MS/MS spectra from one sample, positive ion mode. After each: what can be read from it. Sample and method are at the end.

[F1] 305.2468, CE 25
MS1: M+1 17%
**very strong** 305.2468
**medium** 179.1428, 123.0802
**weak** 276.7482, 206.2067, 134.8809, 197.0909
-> Best ion formula, uncertain: C20H33O2+. tR 1169 s.

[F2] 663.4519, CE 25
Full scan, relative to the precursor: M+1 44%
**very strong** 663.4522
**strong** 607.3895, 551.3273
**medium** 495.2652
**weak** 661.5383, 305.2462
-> [M+H]+ of C42H63O4P, probably Tris(2,4-di-tert-butylphenyl)phosphate, CC(C)(C)c1ccc(OP(=O)(Oc2ccc(C(C)(C)C)cc2C(C)(C)C)Oc2ccc(C(C)(C)C)cc2C(C)(C)C)c(C(C)(C)C)c1. Likely class: Organic phosphoric acids and derivatives. tR 1228 s.
Ranked candidates for C42H63O4P [M+H]+: Tris(2,4-di-tert-butylphenyl)phosphate, CC(C)(C)c1ccc(OP(=O)(Oc2ccc(C(C)(C)C)cc2C(C)(C)C)Oc2ccc(C(C)(C)C)cc2C(C)(C)C)c(C(C)(C)C)c1, p=0.77; something else, p=0.23

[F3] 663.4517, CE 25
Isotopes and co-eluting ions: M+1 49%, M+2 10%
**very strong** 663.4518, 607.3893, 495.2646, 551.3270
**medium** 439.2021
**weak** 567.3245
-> [M+H]+ of C42H63O4P, probably Tris(2,4-di-tert-butylphenyl)phosphate, CC(C)(C)c1ccc(OP(=O)(Oc2ccc(C(C)(C)C)cc2C(C)(C)C)Oc2ccc(C(C)(C)C)cc2C(C)(C)C)c(C(C)(C)C)c1. Likely class: Organic phosphoric acids and derivatives. tR 1176 s.
Ranked candidates for C42H63O4P [M+H]+: Tris(2,4-di-tert-butylphenyl)phosphate, CC(C)(C)c1ccc(OP(=O)(Oc2ccc(C(C)(C)C)cc2C(C)(C)C)Oc2ccc(C(C)(C)C)cc2C(C)(C)C)c(C(C)(C)C)c1, p=0.79; tris(3,5-ditert-butylphenyl) phosphate, CC(C)(C)c1cc(OP(=O)(Oc2cc(C(C)(C)C)cc(C(C)(C)C)c2)Oc2cc(C(C)(C)C)cc(C(C)(C)C)c2)cc(C(C)(C)C)c1, p=0.04; something else, p=0.17

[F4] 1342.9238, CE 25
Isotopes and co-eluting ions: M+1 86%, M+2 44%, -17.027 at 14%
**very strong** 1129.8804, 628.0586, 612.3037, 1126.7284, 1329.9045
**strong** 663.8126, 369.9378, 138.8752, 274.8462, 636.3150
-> Best ion formula, uncertain: C84H130NO8P2+. Another ion of the same compound would help confirm this. Much of the strong signal is not assigned to this ion. tR 1190 s.

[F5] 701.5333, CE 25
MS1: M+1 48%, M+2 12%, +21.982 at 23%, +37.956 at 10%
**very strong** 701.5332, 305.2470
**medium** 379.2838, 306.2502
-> Ion formula C43H73O7+; adduct and structure open. tR 1164 s.

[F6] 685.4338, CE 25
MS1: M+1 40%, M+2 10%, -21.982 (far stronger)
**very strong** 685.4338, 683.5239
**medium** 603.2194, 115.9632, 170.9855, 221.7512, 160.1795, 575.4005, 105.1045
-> Ion formula C42H63NaO4P+; adduct and structure open. Another ion of the same compound would help confirm this. tR 1230 s.

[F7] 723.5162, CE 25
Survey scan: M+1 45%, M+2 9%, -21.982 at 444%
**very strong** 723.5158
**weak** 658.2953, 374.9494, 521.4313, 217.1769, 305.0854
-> Ion formula C43H72NaO7+; adduct and structure open. Another ion of the same compound would help confirm this. tR 1165 s.

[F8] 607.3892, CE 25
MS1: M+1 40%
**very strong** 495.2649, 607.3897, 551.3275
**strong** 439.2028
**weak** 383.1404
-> Ion C38H56O4P+, likely [M+H]+ of C38H55O4P; structure open. tR 1182 s.

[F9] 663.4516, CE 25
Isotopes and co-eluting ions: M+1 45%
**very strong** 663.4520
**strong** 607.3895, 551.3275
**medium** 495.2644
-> [M+H]+ of C42H63O4P, probably Tris(2,4-di-tert-butylphenyl)phosphate, CC(C)(C)c1ccc(OP(=O)(Oc2ccc(C(C)(C)C)cc2C(C)(C)C)Oc2ccc(C(C)(C)C)cc2C(C)(C)C)c(C(C)(C)C)c1. tR 1224 s.
Ranked candidates for C42H63O4P [M+H]+: Tris(2,4-di-tert-butylphenyl)phosphate, CC(C)(C)c1ccc(OP(=O)(Oc2ccc(C(C)(C)C)cc2C(C)(C)C)Oc2ccc(C(C)(C)C)cc2C(C)(C)C)c(C(C)(C)C)c1, p=0.77; something else, p=0.23

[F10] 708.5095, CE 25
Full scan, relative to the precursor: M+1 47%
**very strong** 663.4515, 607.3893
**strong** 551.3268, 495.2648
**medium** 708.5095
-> Candidate ion formulas, none certain: C44H71NO4P+, score 0.19. tR 1201 s.

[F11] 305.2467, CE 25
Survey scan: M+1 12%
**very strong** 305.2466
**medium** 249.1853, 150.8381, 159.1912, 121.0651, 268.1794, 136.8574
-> Best ion formula, uncertain: C20H33O2+. tR 1172 s.

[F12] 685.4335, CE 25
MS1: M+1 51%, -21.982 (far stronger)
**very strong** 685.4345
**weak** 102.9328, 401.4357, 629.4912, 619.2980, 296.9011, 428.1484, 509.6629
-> Best ion formula, uncertain: C42H63NaO4P+. Another ion of the same compound would help confirm this. tR 1193 s.

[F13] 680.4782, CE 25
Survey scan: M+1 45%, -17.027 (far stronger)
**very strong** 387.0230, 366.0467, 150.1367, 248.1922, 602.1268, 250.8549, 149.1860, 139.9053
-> Best ion formula, uncertain: C42H67NO4P+. This scan alone may not settle the call. Much of the strong signal is not assigned to this ion. tR 1197 s.

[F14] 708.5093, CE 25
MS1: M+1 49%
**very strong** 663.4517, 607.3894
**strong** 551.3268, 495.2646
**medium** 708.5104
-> Candidate ion formulas, none certain: C44H71NO4P+, score 0.13. tR 1177 s.

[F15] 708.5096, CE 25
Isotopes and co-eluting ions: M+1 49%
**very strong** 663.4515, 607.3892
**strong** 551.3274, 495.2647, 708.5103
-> Candidate ion formulas, none certain: C44H71NO4P+, score 0.20. tR 1205 s.

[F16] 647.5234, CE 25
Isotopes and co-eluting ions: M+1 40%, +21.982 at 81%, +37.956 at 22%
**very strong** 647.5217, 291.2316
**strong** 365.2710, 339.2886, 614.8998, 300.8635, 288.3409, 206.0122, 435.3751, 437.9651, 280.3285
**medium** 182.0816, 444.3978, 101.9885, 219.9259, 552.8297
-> Best ion formula, uncertain: C40H71O6+. tR 1214 s.

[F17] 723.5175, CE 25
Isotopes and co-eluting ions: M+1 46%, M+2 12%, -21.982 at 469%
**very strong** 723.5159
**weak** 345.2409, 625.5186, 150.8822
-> Ion formula C43H72NaO7+; adduct and structure open. Another ion of the same compound would help confirm this. tR 1158 s.

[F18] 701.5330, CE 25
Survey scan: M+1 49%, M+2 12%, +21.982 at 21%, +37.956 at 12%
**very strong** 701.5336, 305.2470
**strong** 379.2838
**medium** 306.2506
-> Ion formula C43H73O7+; adduct and structure open. tR 1156 s.

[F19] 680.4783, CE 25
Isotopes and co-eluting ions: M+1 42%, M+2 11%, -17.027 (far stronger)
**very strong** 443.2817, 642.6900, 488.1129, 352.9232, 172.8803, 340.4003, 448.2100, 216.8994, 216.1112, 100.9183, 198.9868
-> Best ion formula, uncertain: C42H67NO4P+. This scan alone may not settle the call. Much of the strong signal is not assigned to this ion. tR 1202 s.

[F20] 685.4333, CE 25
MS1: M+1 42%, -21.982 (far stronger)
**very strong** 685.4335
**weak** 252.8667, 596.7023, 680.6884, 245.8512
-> Best ion formula, uncertain: C42H63NaO4P+. Another ion of the same compound would help confirm this. tR 1195 s.

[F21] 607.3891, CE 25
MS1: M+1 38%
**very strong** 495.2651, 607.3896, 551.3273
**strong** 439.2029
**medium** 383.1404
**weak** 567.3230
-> Ion C38H56O4P+, likely [M+H]+ of C38H55O4P; structure open. tR 1187 s.

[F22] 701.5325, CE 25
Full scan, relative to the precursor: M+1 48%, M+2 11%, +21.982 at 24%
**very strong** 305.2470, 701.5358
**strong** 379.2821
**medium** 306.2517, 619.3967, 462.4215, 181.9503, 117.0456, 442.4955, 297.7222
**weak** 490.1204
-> Best ion formula, uncertain: C43H73O7+. This scan alone may not settle the call. tR 1179 s.

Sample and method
Source: Hevea guianensis
MS platform: Thermo LTQ XL
Material: latex
Method: positive mode, reversed phase C18
Run details: chromatography: Reversed phase; CERI L-column3 C18 Metal-Free column (100 x 2mm, 2µm)
Dataset: Comprehensive lipidomic analysis of six Hevea species and varieties related to latex biosynthesis
Accession: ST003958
